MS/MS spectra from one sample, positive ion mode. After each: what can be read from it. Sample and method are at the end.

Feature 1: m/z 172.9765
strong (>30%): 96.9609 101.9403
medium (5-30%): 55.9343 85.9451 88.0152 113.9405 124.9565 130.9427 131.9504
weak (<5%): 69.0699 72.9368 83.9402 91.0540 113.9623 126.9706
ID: Reads as inorganic or metal-containing ion. Estimated probability 0.80. tR 3.5 min.

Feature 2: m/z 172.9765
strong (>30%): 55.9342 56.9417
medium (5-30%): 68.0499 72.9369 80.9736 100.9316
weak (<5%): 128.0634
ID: Reads as inorganic or metal-containing ion. Estimated probability 0.80. tR 3.5 min.

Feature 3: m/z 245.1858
strong (>30%): 43.0535 [C3H7+] 44.0493 [C2H6N+]
medium (5-30%): 58.0641 [C3H8N+ (C9H17NO3 lost)] 85.0275 [C4H5O2+ (C8H20N2O lost)] 86.0956 [C5H12N+ (C7H13NO3 lost)] 88.9790 97.9666
weak (<5%): 43.0163 43.9994 91.0574 100.9235 156.0823
ID: Tentatively Leucylleucine, CC(C)CC(N)C(=O)NC(CC(C)C)C(=O)O or a related isomer (C12H24N2O3, [M+H]+). Estimated probability 0.68. tR 3.5 min.
Possible structures for C12H24N2O3 [M+H]+ (probability): Leucylleucine, CC(C)CC(N)C(=O)NC(CC(C)C)C(=O)O 68%; H-Leu-Ile-OH, CCC(C)C(NC(=O)C(N)CC(C)C)C(=O)O 4%; other 28%

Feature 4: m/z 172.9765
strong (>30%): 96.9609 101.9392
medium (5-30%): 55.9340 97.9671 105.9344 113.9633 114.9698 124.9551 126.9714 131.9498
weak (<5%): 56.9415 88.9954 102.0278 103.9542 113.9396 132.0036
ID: Reads as inorganic or metal-containing ion. Estimated probability 0.80. tR 3.5 min.

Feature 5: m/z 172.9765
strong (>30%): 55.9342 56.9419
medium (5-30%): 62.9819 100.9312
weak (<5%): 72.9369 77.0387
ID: Reads as inorganic or metal-containing ion. Estimated probability 0.80. tR 3.5 min.

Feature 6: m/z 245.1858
strong (>30%): 43.0533 [C3H7+] 44.0492 [C2H6N+] 86.0962 [C5H12N+ (C7H13NO3 lost)]
medium (5-30%): 41.0384 [C3H5+] 68.0494 [C4H6N+ (C8H19NO3 lost)] 70.0647 [C4H8N+ (C8H17NO3 lost)] 120.0805 [C8H10N+ (C4H15NO3 lost)] 197.0696
weak (<5%): 91.0539 125.9368
ID: Tentatively Leucylleucine, CC(C)CC(N)C(=O)NC(CC(C)C)C(=O)O or a related isomer (C12H24N2O3, [M+H]+). Estimated probability 0.68. tR 3.6 min.
Possible structures for C12H24N2O3 [M+H]+ (probability): Leucylleucine, CC(C)CC(N)C(=O)NC(CC(C)C)C(=O)O 68%; H-Leu-Ile-OH, CCC(C)C(NC(=O)C(N)CC(C)C)C(=O)O 4%; other 28%

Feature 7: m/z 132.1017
strong (>30%): 43.0537 [C3H7+ (C3H7NO2 lost)] 44.0489 [C2H6N+ (C4H8O2 lost)] 86.0958 [C5H12N+ (CH2O2 lost)]
medium (5-30%): 41.0387 [C3H5+ (C3H9NO2 lost)] 46.9865 62.9823 96.0799 [C6H10N+ (2 H2O lost)]
weak (<5%): 44.0609 53.9926 55.9337 67.0604
ID: Tentatively Isoleucine, CCC(C)C(N)C(=O)O or a related isomer (C6H13NO2, [M+H]+). Estimated probability 0.63. tR 3.6 min.
Possible structures for C6H13NO2 [M+H]+ (probability): Isoleucine, CCC(C)C(N)C(=O)O 63%; Leucine, CC(C)CC(N)C(=O)O 16%; other 21%

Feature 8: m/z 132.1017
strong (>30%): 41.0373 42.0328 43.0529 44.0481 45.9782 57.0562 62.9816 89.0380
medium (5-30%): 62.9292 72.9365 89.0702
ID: Ion formula C6H14NO2+; adduct and structure open. This scan alone may not settle the call. tR 3.6 min.

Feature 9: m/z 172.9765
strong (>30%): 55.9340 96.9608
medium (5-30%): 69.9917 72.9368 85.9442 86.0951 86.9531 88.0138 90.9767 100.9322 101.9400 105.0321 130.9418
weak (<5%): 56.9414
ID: Reads as inorganic or metal-containing ion. Estimated probability 0.80. tR 3.6 min.

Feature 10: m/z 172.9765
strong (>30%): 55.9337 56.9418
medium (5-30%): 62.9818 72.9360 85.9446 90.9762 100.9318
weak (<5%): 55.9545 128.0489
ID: Reads as inorganic or metal-containing ion. Estimated probability 0.80. tR 3.6 min.

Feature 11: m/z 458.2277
strong (>30%): 249.1585 [C14H21N2O2+] 277.1546 [C15H21N2O3+ (C9H11NO3 lost)] 458.2303 [precursor]
medium (5-30%): 86.0953 [C5H12N+] 136.0755 [C8H10NO+] 137.0781 182.0805 [C9H12NO3+] 213.1631 [C16H21+]
weak (<5%): 353.2175 371.0845
ID: Tentatively Tyr-Leu-Tyr, CC(C)CC(NC(=O)C(N)Cc1ccc(O)cc1)C(=O)NC(Cc1ccc(O)cc1)C(=O)O or a related isomer (C24H31N3O6, [M+H]+). Estimated probability 0.52. tR 3.6 min.
Possible structures for C24H31N3O6 [M+H]+ (probability): Tyr-Leu-Tyr, CC(C)CC(NC(=O)C(N)Cc1ccc(O)cc1)C(=O)NC(Cc1ccc(O)cc1)C(=O)O 18%; Tyr-Ile-Tyr, CCC(C)C(NC(=O)C(N)Cc1ccc(O)cc1)C(=O)NC(Cc1ccc(O)cc1)C(=O)O 7%; Leu-Tyr-Tyr, CC(C)CC(N)C(=O)NC(Cc1ccc(O)cc1)C(=O)NC(Cc1ccc(O)cc1)C(=O)O 7%; Ile-Tyr-Tyr, CCC(C)C(N)C(=O)NC(Cc1ccc(O)cc1)C(=O)NC(Cc1ccc(O)cc1)C(=O)O 4%; other 64%

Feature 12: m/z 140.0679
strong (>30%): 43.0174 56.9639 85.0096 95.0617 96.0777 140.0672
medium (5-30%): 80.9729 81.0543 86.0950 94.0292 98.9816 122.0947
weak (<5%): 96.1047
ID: Ion formula probably C5H11NNaO2+. This scan alone may not settle the call. Much of the strong signal is not assigned to this ion. tR 3.6 min.

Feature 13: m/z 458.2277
strong (>30%): 86.0959 [C5H12N+] 136.0757 [C8H10NO+]
medium (5-30%): 69.0696 [C5H9+] 91.0538 [C7H7+] 107.0498 [C7H7O+] 119.0479 162.0549 [C9H8NO2+] 171.0928 337.1536 [C20H21N2O3+ (C4H11NO3 lost)] 365.9404
weak (<5%): 123.0408 165.0539 [C9H9O3+] 222.9789 227.0894 335.1443
ID: Tentatively Ile-Tyr-Tyr, CCC(C)C(N)C(=O)NC(Cc1ccc(O)cc1)C(=O)NC(Cc1ccc(O)cc1)C(=O)O or a related isomer (C24H31N3O6, [M+H]+). Estimated probability 0.52. tR 3.6 min.
Possible structures for C24H31N3O6 [M+H]+ (probability): Ile-Tyr-Tyr, CCC(C)C(N)C(=O)NC(Cc1ccc(O)cc1)C(=O)NC(Cc1ccc(O)cc1)C(=O)O 13%; Tyr-Ile-Tyr, CCC(C)C(NC(=O)C(N)Cc1ccc(O)cc1)C(=O)NC(Cc1ccc(O)cc1)C(=O)O 9%; other 78%

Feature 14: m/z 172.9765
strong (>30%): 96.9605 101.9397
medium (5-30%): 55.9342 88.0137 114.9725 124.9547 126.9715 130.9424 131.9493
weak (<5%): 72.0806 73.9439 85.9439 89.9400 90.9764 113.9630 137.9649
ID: Reads as inorganic or metal-containing ion. Estimated probability 0.80. tR 3.6 min.

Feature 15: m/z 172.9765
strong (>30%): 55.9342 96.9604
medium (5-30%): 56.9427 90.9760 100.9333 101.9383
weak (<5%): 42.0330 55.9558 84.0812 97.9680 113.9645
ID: Reads as inorganic or metal-containing ion. Estimated probability 0.80. tR 3.7 min.

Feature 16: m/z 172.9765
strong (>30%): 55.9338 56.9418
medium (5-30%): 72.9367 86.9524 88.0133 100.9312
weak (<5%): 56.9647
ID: Reads as inorganic or metal-containing ion. Estimated probability 0.80. tR 3.7 min.

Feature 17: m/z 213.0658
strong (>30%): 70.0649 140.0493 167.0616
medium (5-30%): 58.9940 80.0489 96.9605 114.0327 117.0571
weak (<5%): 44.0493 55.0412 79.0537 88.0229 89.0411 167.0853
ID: Likely formula C12H8N2O2 ([M+H]+, ion C12H9N2O2+). tR 3.7 min.

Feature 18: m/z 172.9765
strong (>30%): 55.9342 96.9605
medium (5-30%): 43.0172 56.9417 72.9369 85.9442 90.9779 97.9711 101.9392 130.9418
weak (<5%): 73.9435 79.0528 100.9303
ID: Reads as inorganic or metal-containing ion. Estimated probability 0.80. tR 3.7 min.

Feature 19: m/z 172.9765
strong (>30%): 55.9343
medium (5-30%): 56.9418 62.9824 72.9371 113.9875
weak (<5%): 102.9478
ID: Reads as inorganic or metal-containing ion. Estimated probability 0.80. tR 3.7 min.

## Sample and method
Sample origin: Aspergillus section Flavi
Acquired on: Agilent Quadrupole Time-of-Flight LC/MS
Study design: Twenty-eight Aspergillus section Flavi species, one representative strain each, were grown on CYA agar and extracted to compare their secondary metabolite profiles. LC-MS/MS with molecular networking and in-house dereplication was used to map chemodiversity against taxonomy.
Material: agar culture plugs
Medium: Czapek yeast agar (CYA)
Extract: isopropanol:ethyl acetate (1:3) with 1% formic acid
Time: 7 days
Study: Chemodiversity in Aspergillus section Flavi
